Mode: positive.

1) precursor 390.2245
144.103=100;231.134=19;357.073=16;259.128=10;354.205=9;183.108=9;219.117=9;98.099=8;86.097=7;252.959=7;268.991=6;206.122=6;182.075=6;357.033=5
Low-mass fragments fit 144.103 C7H14NO2+, 86.097 C5H12N+. Retention time: 11.8 min.

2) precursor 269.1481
222.089=100 C12H14O4+•;195.148=87 C11H19N2O+ loss of C2H2O3;223.144=78 C12H19N2O2+ loss of CH2O2;204.085=66;251.116=51 C13H17NO4+•;193.086=35 C11H13O3+ loss of C2H8N2O;194.099=34;144.080=33 C10H10N+;70.067=33;180.082=31 C13H10N+ loss of H11NO4;192.083=31;155.079=28;98.095=22 C6H12N+;178.069=21
C13H21N2O4+; most likely C13H20N2O4 as [M+H]+. No structure assigned. A better scan would help confirm this. Retention time: 11.6 min.

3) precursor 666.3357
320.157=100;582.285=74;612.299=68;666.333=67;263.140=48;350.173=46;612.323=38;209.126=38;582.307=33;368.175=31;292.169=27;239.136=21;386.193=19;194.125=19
Unassigned. Retention time: 11.7 min.

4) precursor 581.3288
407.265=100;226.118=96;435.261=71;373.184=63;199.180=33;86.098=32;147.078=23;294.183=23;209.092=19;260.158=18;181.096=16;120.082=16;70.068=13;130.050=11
Low-mass fragments fit 130.050 C5H8NO3+, 120.082 C8H10N+. Retention time: 11.7 min.

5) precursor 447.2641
263.140=100;86.098=78 C5H12N+;157.132=60;185.129=42 C9H17N2O2+;229.153=18 C11H21N2O3+;298.213=17 C15H28N3O3+;150.055=13 C8H8NO2+;253.200=8 C16H29S+;429.148=6;187.142=6;70.067=6;429.180=5;69.071=4 C5H9+;231.127=4 C9H19N4OS+
Tentative composition C20H39N4O5S+. Retention time: 11.6 min.

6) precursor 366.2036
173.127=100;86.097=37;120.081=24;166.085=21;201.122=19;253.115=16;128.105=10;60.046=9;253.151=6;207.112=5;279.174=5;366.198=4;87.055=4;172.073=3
Ion formula C18H28N3O5+; adduct and structure open. Retention time: 11.6 min.

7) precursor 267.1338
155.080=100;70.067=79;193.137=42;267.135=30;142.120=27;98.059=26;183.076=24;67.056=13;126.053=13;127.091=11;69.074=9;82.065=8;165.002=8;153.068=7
Tentative composition C13H19N2O4+. The call may need more than this one scan. Retention time: 11.8 min.

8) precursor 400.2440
244.095=100 C11H16O6+•;301.169=45 C18H23NO3+•;400.240=39 C19H34N3O6+ (precursor);70.068=38;301.182=37;169.132=36;142.120=26;86.097=18 C5H12N+;186.090=11;382.117=9;313.165=8 C16H25O6+ loss of C3H9N3;253.154=8 C13H21N2O3+;154.091=7;72.082=7
Tentative composition C19H34N3O6+. Retention time: 11.7 min.
Possible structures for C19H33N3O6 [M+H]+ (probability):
  COC(=O)CNC(=O)C(CC(C)C)NC(=O)C1CCCN1C(=O)OC(C)(C)C: 0.10
  none of these: 0.90

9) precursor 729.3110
245.114=100;729.315=59 C34H45N6O12+ (precursor);489.234=29;217.132=13;338.134=12 C15H20N3O6+;485.196=8;70.068=7;457.212=6;711.301=4 C34H43N6O11+ loss of H2O;227.102=4;392.177=3;466.191=2;264.145=2;582.271=2
C34H45N6O12+; most likely C34H44N6O12 as [M+H]+. No structure assigned. Retention time: 11.7 min.

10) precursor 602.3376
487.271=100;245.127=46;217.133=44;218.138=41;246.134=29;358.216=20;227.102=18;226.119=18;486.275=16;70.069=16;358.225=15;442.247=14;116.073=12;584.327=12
C30H45N6O7+; most likely C30H44N6O7 as [M+H]+. No structure assigned. What was isolated is the M+1 isotope of that ion. Retention time: 11.8 min.

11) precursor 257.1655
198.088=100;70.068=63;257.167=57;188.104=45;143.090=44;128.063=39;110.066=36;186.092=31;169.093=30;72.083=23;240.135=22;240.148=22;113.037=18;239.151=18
Not annotated. Retention time: 11.8 min.

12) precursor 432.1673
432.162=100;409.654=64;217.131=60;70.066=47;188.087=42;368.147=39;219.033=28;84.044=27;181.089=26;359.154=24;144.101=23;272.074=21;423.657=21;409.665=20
Low-mass fragments fit 70.066 C4H8N+. Retention time: 11.6 min.

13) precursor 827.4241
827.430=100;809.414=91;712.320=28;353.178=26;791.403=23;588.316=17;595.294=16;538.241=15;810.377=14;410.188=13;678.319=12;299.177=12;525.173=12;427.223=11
Mass differences fit H2O to 809.414, 2 H2O to 791.403. Retention time: 11.8 min.

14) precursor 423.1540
423.152=100 C23H23N2O6+ (precursor);405.140=14;365.115=12 C20H17N2O5+ loss of C3H6O;377.158=7;261.100=5;247.085=5 C13H13NO4+•;377.135=5;259.087=5 C17H11N2O+;263.112=4;279.076=4 C16H11N2O3+;86.097=4 C5H12N+;277.138=4;319.114=4;275.078=4 C14H13NO5+•
Tentative composition C23H23N2O6+. Retention time: 11.8 min.

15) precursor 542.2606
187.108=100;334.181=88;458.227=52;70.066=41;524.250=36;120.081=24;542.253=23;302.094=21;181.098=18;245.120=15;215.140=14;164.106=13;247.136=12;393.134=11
Mass differences fit H2O to 524.250. Low-mass fragments fit 120.081 C8H10N+, 70.066 C4H8N+. Retention time: 11.8 min.

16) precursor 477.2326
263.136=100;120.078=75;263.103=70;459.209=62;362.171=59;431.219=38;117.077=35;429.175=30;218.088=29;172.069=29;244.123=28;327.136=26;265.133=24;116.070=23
Low-mass fragments fit 116.070 C5H10NO2+. Retention time: 11.6 min.

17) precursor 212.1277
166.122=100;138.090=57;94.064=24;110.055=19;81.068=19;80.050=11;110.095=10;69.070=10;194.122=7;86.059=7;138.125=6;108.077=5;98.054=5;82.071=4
Tentative composition C11H18NO3+. A better scan would help confirm this. Retention time: 11.6 min.

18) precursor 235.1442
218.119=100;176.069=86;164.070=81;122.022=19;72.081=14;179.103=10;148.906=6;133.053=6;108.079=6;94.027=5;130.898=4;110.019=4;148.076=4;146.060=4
Mass differences fit NH3 to 218.119. Low-mass fragments fit 72.081 C4H10N+. Retention time: 11.8 min.

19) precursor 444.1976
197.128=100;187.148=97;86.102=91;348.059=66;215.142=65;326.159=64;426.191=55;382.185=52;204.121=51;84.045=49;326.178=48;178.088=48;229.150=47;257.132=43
Low-mass fragments fit 84.045 C4H6NO+. Retention time: 11.7 min.

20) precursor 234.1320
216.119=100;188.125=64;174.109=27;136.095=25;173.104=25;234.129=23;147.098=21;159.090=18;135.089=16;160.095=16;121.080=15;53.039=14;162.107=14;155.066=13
Ion formula C13H17N2O2+; adduct and structure open. What was isolated is the M+1 isotope of that ion. Retention time: 11.6 min.

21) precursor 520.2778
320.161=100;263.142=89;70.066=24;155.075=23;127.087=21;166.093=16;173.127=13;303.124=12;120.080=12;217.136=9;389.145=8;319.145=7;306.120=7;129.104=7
Low-mass fragments fit 120.080 C8H10N+, 70.066 C4H8N+. Retention time: 11.8 min.

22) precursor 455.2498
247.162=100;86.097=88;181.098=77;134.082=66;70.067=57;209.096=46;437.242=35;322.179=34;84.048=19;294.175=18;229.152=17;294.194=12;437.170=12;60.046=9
Mass differences fit H2O to 437.242. Low-mass fragments fit 134.082 C5H12NO3+, 86.097 C5H12N+. Retention time: 11.9 min.

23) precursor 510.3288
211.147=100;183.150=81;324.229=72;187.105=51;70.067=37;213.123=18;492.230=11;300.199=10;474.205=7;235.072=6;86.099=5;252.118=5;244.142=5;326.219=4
C25H44N5O6+; most likely C25H43N5O6 as [M+H]+. No structure assigned. Retention time: 11.9 min.

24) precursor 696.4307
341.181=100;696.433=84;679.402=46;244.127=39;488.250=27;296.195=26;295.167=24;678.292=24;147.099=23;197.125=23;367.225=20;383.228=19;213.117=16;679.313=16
Mass differences fit NH3 to 679.402. Retention time: 11.6 min.

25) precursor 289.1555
158.061=100 C10H8NO+;130.066=89 C9H8N+;243.146=66;289.154=61 C16H21N2O3+ (precursor);132.045=33 C8H6NO+;144.099=20;160.073=15;156.098=12;143.075=9;175.089=9;157.087=9 C8H13O3+;156.053=8;170.090=7;132.081=7 C9H10N+
C16H21N2O3+; most likely C16H20N2O3 as [M+H]+. No structure assigned. Likely class: Carboxylic acids and derivatives. Retention time: 11.7 min.

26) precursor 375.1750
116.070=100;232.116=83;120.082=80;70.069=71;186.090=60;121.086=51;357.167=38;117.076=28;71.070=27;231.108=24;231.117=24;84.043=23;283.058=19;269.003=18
Ion formula C19H24N3O5+; adduct and structure open. What was isolated is the M+1 isotope of that ion. Retention time: 11.9 min.

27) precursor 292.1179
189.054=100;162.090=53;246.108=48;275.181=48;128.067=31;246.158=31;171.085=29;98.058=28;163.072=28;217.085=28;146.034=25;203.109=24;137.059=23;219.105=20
Mass differences fit C2H5NO2 to 217.085. Retention time: 11.6 min.

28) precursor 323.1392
260.107=100 C18H14NO+ loss of CH5NO2;246.092=56 C17H12NO+ loss of C2H7NO2;167.071=38 C9H11O3+;323.139=34 C19H19N2O3+ (precursor);306.109=31;242.091=20;232.102=20;248.114=19 C13H16N2O3+•;241.087=18 C15H13O3+ loss of C4H6N2;259.097=18;107.052=17;202.084=17;96.047=17;236.109=16
Tentative composition C19H19N2O3+. Retention time: 11.9 min.

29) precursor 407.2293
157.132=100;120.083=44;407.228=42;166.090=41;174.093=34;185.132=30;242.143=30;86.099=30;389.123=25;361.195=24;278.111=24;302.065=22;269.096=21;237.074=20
Tentative composition C20H31N4O5+. This ion alone may not settle the call. Retention time: 11.7 min.

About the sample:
Source given for the study: vinegar
Instrument: Agilent 5977B,  TripleTOF5600
Sample metadata: material: commercial vinegar
Title: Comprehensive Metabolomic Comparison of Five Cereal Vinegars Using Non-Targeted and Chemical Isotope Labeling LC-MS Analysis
